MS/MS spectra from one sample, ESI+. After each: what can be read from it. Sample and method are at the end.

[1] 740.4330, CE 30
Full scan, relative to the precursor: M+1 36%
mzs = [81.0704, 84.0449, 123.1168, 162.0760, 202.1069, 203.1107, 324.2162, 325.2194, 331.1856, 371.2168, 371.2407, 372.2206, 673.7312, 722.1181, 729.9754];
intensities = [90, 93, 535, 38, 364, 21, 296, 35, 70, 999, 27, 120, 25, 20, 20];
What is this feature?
Low-mass fragments fit 84.0449 C4H6NO+, 81.0704 C6H9+. It comes off at 450 s.

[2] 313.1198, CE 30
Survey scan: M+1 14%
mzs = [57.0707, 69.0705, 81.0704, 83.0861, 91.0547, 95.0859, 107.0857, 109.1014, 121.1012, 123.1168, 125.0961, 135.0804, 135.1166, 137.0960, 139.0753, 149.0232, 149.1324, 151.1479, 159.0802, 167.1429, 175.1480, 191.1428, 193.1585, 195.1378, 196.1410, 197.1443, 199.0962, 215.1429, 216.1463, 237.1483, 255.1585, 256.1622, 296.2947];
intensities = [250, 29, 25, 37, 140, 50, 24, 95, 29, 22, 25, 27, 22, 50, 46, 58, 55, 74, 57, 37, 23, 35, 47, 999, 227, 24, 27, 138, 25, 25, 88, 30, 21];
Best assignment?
Mass differences fit H3PO4 to 215.1429. Tentative formulas, best first: C15H22O5P+ (76% of fragment height). If right, neutral C15H21O5P, [M+H]+. Under C15H22O5P+: assigned ions: 215.1429 C15H19O+, 195.1378 C12H19O2+, 193.1585 C13H21O+, 159.0802 C11H11O+, 151.1479 C11H19+, 149.1324 C11H17+, 139.0753 C8H11O2+, 137.0960 C9H13O+, 109.1014 C8H13+, 95.0859 C7H11+, 91.0547 C7H7+, 57.0707 C4H9+. It comes off at 456 s.

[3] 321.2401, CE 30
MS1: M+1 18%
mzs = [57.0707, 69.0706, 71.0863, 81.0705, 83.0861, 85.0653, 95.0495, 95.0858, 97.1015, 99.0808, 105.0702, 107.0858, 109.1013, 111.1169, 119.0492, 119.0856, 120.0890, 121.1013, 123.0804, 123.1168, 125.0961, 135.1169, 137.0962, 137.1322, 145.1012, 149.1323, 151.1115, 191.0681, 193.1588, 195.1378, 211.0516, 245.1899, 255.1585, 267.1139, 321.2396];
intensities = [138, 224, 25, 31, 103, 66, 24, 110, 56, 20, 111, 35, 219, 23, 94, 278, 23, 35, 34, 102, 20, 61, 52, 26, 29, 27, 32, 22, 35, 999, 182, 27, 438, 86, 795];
ion = ["C4H9+", "C5H9+", "", "", "C6H11+", "C5H9O+", "", "C7H11+", "C7H13+", "", "C8H9+", "", "C8H13+", "", "", "C9H11+", "", "", "", "", "", "C10H15+ loss of C8H19NaO3", "C9H13O+ loss of C9H21NaO2", "", "", "", "", "", "", "C12H19O2+ loss of C6H15NaO", "", "", "", "", "C18H34NaO3+ (precursor)"]
Best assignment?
Best ion formula, uncertain: C18H34NaO3+. This spectrum alone may not be enough to confirm it. (p = 0.76). It comes off at 456 s.
Structure candidates for C18H34O3 [M+Na]+, most likely first: FA 18:1+1O, CCCCCCCCC1OC1CCCCCCCC(=O)O (20%); not listed (80%)

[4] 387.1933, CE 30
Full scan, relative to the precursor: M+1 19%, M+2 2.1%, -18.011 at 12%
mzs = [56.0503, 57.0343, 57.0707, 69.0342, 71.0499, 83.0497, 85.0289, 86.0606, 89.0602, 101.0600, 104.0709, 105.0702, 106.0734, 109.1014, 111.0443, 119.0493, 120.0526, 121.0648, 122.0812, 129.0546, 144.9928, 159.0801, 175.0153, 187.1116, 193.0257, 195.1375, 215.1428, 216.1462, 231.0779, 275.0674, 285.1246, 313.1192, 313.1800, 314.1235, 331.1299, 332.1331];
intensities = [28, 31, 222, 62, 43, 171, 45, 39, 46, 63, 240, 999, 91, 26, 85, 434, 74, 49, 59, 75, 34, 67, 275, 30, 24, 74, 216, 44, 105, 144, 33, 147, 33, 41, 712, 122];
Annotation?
Low-mass fragments fit 129.0546 C6H9O3+, 122.0812 C4H12NO3+, 111.0443 C6H7O2+, 105.0702 C8H9+, 104.0709 C4H10NO2+, 101.0600 C5H9O2+, 83.0497 C5H7O+, 69.0342 C4H5O+. It comes off at 456 s.

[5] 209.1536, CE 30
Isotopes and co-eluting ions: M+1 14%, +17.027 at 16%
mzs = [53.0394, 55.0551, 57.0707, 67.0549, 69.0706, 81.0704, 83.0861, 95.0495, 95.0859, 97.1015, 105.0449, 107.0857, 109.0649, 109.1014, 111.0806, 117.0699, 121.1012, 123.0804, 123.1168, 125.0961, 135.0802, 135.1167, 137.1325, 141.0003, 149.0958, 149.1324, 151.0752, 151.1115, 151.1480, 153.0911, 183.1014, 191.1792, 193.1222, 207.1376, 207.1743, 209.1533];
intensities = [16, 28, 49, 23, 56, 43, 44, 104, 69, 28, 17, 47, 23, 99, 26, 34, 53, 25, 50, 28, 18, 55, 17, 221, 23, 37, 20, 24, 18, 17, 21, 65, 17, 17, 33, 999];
ion = ["C4H5+ loss of C9H16O2", "C4H7+ loss of C9H14O2", "C4H9+ loss of C9H12O2", "C5H7+ loss of C8H14O2", "C5H9+ loss of C8H12O2", "C6H9+ loss of C7H12O2", "C6H11+ loss of C7H10O2", "C6H7O+ loss of C7H14O", "C7H11+ loss of C6H10O2", "C7H13+ loss of C6H8O2", "", "C8H11+ loss of C5H10O2", "C7H9O+ loss of C6H12O", "C8H13+ loss of C5H8O2", "C7H11O+ loss of C6H10O", "", "C9H13+ loss of C4H8O2", "C8H11O+ loss of C5H10O", "", "C8H13O+ loss of C5H8O", "C9H11O+ loss of C4H10O", "C10H15+ loss of C3H6O2", "C10H17+ loss of C3H4O2", "", "C10H13O+ loss of C3H8O", "C11H17+ loss of C2H4O2", "C9H11O2+ loss of C4H10", "C10H15O+ loss of C3H6O", "C11H19+ loss of C2H2O2", "C9H13O2+ loss of C4H8", "", "", "C12H17O2+ loss of CH4", "", "", "C13H21O2+ (precursor)"]
Which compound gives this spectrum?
Likely formula C13H20O2 ([M+H]+, ion C13H21O2+). (p = 0.85). It comes off at 461 s.

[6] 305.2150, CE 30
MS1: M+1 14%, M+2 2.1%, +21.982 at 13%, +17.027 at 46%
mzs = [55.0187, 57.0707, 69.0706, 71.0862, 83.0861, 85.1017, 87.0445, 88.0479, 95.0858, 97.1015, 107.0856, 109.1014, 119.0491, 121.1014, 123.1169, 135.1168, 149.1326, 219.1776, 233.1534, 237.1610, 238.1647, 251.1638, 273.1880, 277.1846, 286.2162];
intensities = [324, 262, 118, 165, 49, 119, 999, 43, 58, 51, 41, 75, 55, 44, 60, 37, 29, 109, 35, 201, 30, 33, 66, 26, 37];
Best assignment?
Low-mass fragments fit 97.1015 C7H13+, 95.0858 C7H11+, 87.0445 C4H7O2+, 85.1017 C6H13+, 71.0862 C5H11+, 69.0706 C5H9+. It comes off at 456 s.

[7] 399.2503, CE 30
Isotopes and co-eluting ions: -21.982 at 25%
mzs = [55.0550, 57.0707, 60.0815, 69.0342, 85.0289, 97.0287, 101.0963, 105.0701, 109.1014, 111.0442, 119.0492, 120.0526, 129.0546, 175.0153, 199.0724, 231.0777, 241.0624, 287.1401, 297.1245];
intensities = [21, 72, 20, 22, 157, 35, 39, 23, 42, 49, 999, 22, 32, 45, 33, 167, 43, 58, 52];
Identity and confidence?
Low-mass fragments fit 85.0289 C4H5O2+. Often a marker: 85.0289 (the acylcarnitine marker); isomers are possible. Tentative formulas, best first: C18H40O7P+ (61% of fragment height). It comes off at 460 s.

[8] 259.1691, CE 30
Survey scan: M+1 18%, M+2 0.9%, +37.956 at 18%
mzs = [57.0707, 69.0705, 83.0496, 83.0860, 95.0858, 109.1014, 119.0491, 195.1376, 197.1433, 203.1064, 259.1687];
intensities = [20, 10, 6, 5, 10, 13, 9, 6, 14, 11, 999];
ion = ["C4H9+", "C5H9+ loss of C12H14O2", "C5H7O+ loss of C12H16O", "C6H11+ loss of C11H12O2", "C7H11+ loss of C10H12O2", "C8H13+ loss of C9H10O2", "C8H7O+ loss of C9H16O", "C12H19O2+ loss of C5H4", "", "C13H15O2+ loss of C4H8", "C17H23O2+ (precursor)"]
Which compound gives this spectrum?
Best ion formula, uncertain: C17H23O2+. (p = 0.88). It comes off at 453 s.

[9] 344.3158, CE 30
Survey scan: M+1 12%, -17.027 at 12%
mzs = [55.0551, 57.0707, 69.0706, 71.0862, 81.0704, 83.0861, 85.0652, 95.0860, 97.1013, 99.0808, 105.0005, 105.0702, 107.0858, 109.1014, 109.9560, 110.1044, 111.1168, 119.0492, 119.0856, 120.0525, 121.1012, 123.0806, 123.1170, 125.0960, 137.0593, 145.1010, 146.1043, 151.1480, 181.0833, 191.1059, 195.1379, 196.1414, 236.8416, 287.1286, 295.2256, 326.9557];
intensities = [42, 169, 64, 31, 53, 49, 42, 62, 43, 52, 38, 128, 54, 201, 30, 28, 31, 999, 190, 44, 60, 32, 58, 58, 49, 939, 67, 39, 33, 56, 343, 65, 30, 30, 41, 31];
ion = ["C4H7+", "C4H9+", "C5H9+", "", "C6H9+", "C6H11+", "C5H9O+", "C7H11+", "C7H13+", "C6H11O+", "", "C8H9+", "C8H11+", "C8H13+", "", "", "", "", "C9H11+", "", "C9H13+", "", "", "C8H13O+", "", "C11H13+ loss of C9H29NO3", "", "", "", "", "", "", "", "", "", ""]
What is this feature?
Best ion formula, uncertain: C20H42NO3+. (p = 0.83). It comes off at 453 s.

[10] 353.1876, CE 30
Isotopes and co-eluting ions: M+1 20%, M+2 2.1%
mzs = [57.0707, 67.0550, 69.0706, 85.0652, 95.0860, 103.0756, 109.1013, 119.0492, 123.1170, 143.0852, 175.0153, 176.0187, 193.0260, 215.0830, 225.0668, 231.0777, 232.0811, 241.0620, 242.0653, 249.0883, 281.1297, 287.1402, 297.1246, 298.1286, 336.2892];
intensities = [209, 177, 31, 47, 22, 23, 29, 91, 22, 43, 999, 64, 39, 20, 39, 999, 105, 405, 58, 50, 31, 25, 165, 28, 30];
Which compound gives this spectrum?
Mass differences fit C4H8 to 297.1246. Low-mass fragments fit 67.0550 C5H7+. Tentative formulas, best first: C19H30O4P+ (65% of fragment height). It comes off at 457 s.

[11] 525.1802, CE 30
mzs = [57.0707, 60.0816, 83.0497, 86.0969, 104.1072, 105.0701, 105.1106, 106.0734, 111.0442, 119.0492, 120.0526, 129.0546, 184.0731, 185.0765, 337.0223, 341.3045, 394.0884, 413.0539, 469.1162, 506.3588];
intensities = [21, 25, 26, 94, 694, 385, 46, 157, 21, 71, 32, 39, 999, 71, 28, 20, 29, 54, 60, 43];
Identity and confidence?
Low-mass fragments fit 105.0701 C8H9+, 104.1072 C5H14NO+, 86.0969 C5H12N+. Often a marker: 104.1072 (choline); isomers are possible. Tentative formulas, best first: C26H29N4O6S+ (78% of fragment height). The spectrum may be mixed. It comes off at 459 s.

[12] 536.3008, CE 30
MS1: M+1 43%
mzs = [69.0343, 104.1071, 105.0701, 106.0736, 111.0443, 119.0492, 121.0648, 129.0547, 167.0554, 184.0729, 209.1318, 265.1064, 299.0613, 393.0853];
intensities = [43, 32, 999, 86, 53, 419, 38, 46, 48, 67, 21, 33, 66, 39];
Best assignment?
Low-mass fragments fit 111.0443 C6H7O2+, 105.0701 C8H9+. It comes off at 460 s.

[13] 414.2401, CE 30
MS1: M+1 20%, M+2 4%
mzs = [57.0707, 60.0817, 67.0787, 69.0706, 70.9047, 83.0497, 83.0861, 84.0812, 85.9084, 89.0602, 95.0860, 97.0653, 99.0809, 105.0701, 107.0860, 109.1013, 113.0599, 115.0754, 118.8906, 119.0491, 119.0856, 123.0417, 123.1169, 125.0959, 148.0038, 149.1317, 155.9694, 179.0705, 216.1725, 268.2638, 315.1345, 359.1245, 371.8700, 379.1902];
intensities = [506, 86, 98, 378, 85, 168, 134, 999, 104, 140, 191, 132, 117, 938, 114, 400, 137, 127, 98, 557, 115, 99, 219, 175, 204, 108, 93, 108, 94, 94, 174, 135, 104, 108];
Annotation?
Low-mass fragments fit 119.0856 C9H11+, 115.0754 C6H11O2+, 113.0599 C6H9O2+, 109.1013 C8H13+, 107.0860 C8H11+, 105.0701 C8H9+, 99.0809 C6H11O+, 97.0653 C6H9O+, 95.0860 C7H11+, 89.0602 C4H9O2+, 84.0812 C5H10N+, 83.0861 C6H11+, 83.0497 C5H7O+, 69.0706 C5H9+. Often a marker: 84.0812 (lysine or pipecolate immonium); isomers are possible. Tentative formulas, best first: C21H37NO5P+ (85% of fragment height). It comes off at 459 s.

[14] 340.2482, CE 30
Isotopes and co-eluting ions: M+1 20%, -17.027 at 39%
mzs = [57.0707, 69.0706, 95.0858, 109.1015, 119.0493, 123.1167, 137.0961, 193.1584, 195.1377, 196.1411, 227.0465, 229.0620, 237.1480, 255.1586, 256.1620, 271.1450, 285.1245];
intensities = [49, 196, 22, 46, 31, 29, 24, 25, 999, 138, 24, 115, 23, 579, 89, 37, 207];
ion = ["C4H9+", "C5H9+", "", "C8H13+", "", "", "", "", "C12H19O2+ loss of C7H15NO2", "", "", "", "", "C14H23O4+ loss of C5H11N", "", "", ""]
What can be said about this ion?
Likely formula C19H30O4 ([M+NH4]+, ion C19H34NO4+). (p = 0.88). It comes off at 456 s.

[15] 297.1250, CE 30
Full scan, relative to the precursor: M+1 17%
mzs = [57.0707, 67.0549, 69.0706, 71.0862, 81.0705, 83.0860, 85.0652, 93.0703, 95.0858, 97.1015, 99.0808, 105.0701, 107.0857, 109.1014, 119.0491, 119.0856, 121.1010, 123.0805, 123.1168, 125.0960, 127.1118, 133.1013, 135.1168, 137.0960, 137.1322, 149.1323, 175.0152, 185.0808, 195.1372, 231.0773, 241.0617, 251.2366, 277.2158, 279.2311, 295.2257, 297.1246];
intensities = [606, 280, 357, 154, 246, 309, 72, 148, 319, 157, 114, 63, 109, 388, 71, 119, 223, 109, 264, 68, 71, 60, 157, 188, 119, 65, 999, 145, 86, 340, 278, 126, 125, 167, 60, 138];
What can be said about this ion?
Low-mass fragments fit 149.1323 C11H17+, 137.1322 C10H17+, 137.0960 C9H13O+, 135.1168 C10H15+, 133.1013 C10H13+, 127.1118 C8H15O+, 125.0960 C8H13O+, 123.0805 C8H11O+, 121.1010 C9H13+, 119.0856 C9H11+, 109.1014 C8H13+, 107.0857 C8H11+, 105.0701 C8H9+, 99.0808 C6H11O+, 97.1015 C7H13+, 95.0858 C7H11+, 93.0703 C7H9+, 85.0652 C5H9O+, 83.0860 C6H11+, 81.0705 C6H9+, 71.0862 C5H11+, 69.0706 C5H9+, 67.0549 C5H7+. It comes off at 459 s.

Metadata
Source: Cricetulus griseus
MS platform: Thermo Q Exactive Orbitrap
Extract: acidified chloroform/methanol (1:2)
Material: Golgi membrane from CHO cells
Run details: chromatography: Reversed phase; ACQUITY BEH C8 column (2.1 × 100 mm, 1.7 µm); Golgi membrane sample
Dataset: Analysis of short chain phosphatidylcholine (PC) on the Golgi membrane
